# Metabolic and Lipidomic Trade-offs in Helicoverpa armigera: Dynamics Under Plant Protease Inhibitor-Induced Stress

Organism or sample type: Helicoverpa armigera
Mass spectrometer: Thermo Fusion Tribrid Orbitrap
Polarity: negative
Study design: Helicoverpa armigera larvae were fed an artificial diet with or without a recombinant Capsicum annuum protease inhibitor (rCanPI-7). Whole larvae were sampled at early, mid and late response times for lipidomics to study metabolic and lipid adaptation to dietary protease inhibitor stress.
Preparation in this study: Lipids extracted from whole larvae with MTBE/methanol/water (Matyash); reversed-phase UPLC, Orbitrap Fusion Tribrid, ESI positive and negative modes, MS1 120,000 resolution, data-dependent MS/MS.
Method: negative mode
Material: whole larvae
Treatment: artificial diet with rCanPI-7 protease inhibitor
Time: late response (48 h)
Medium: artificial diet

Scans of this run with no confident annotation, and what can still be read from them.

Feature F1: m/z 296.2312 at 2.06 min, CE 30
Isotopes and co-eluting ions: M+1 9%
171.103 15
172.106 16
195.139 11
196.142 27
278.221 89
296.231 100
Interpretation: Tentative composition C18H31O3-. The selected precursor is its M+1 isotope peak.

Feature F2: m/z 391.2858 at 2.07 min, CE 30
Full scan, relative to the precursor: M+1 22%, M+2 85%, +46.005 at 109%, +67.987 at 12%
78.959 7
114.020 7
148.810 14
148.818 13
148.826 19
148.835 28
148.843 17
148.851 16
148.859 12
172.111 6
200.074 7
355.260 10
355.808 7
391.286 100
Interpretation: Tentative composition C24H39O4-. This scan alone may not settle the call. Some main peaks are unassigned, so the spectrum may be mixed.

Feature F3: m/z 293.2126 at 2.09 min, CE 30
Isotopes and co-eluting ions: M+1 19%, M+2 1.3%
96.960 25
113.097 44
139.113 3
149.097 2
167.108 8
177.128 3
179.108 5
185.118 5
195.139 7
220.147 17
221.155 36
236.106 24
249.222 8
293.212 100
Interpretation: Tentatively the lipid FA 18:3;O (C18H30O3, [M-H]-).
Peaks: 113.097 = C7H13O-; 139.113 = C9H15O-; 149.097 = C10H13O-; 167.108 = C10H15O2-; 177.128 = C12H17O-; 179.108 = C11H15O2-; 185.118 = C10H17O3-; 195.139 = C12H19O2- (loss of C6H10O); 220.147 = C14H20O2-•; 221.155 = C14H21O2- (loss of C4H8O); 249.222 = C17H29O- (loss of CO2); 293.212 = C18H29O3- (precursor)

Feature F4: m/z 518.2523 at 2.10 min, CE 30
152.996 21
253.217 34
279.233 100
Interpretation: Likely the lipid LPS 18:3 (C24H42NO9P, [M-H]-). This scan alone may not settle the call. The spectrum may be mixed.
Peaks: 152.996 = C3H6O5P-; 253.217 = C16H29O2-; 279.233 = C18H31O2-

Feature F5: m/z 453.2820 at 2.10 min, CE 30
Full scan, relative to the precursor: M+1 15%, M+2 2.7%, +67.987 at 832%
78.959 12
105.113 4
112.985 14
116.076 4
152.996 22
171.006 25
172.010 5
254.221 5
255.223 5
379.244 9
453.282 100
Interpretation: The ion is C21H43NO7P-. Class: Glycerophospholipids. The selected precursor is its M+1 isotope peak.

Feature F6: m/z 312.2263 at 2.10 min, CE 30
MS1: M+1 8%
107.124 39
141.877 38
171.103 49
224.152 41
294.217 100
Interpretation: The ion is C18H31O4-. The selected precursor is its M+1 isotope peak.

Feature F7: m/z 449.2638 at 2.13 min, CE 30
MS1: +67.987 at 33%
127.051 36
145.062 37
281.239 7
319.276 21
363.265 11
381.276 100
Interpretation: No annotation.

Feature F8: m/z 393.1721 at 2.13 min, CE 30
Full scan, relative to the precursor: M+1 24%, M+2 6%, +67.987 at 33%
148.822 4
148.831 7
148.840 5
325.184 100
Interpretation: C19H30NaO5S-; most likely C18H30O3S as [M-H+HCOONa]-. No structure assigned. Another ion of the same compound would help confirm this.
Peaks: 325.184 = C18H29O3S- (loss of CHNaO2)

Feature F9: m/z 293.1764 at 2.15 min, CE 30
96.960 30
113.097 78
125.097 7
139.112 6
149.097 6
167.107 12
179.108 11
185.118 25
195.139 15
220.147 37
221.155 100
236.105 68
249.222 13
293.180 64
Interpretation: C17H25O4-; most likely C17H26O4 as [M-H]-. No structure assigned. The spectrum may be mixed.
Peaks: 113.097 = C7H13O-; 125.097 = C8H13O-; 139.112 = C9H15O-; 149.097 = C10H13O-; 167.107 = C10H15O2-; 179.108 = C11H15O2-; 185.118 = C10H17O3-; 195.139 = C12H19O2- (loss of C5H6O2); 220.147 = C14H20O2-•; 221.155 = C14H21O2- (loss of C3H4O2); 236.105 = C13H16O4-•

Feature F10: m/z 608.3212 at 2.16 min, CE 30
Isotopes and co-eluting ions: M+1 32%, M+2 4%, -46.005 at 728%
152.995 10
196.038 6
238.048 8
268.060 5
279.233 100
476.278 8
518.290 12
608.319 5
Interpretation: Tentative composition C28H51NO11P-. Another ion of the same compound would help confirm this.
Peaks: 152.995 = C3H6O5P-; 196.038 = C5H11NO5P-; 238.048 = C7H13NO6P-; 268.060 = C8H15NO7P-; 279.233 = C18H31O2-; 476.278 = C23H43NO7P-; 518.290 = C25H45NO8P- (loss of C3H6O3); 608.319 = C28H51NO11P- (precursor)

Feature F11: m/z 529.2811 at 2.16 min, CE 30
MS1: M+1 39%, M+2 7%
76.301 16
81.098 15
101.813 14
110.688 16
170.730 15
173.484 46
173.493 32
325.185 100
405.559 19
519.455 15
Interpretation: Tentative composition C30H41O8-. Some main peaks are unassigned, so the spectrum may be mixed.

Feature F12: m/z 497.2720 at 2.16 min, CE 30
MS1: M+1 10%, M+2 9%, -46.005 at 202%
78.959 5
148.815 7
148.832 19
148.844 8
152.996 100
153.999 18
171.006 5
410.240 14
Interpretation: The ion is C22H43NO9P-. Class: Glycerophospholipids. The selected precursor is its M+1 isotope peak.

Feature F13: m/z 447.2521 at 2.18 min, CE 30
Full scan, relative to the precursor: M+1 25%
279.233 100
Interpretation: Tentatively CCCCCC=CCC=CCCCCCCCC(=O)OCC(O)COP(=O)(O)OC or a related isomer (C22H41O7P, [M-H]-). Class: Glycerophospholipids.
Chance of each structure for C22H41O7P [M-H]-: CCCCCC=CCC=CCCCCCCCC(=O)OCC(O)COP(=O)(O)OC (56%); CCCCCC=CCC=CCCCCCCCC(=O)OC(CO)COP(=O)(O)OC (in silico) (6%); none of these (38%)
Peaks: 279.233 = C18H31O2-

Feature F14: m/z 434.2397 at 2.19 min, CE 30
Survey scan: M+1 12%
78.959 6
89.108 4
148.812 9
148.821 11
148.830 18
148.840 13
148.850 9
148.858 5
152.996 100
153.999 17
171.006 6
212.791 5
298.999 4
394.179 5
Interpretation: Likely the lipid LPA 18:2 (C21H39O7P, [M-H]-). The selected precursor is its M+1 isotope peak.

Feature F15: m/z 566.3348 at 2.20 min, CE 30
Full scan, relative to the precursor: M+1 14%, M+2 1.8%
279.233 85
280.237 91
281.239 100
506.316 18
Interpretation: Likely the lipid LPC 18:2 (C26H50NO7P, [M+HCOO]-). The selected precursor is its M+2 isotope peak.
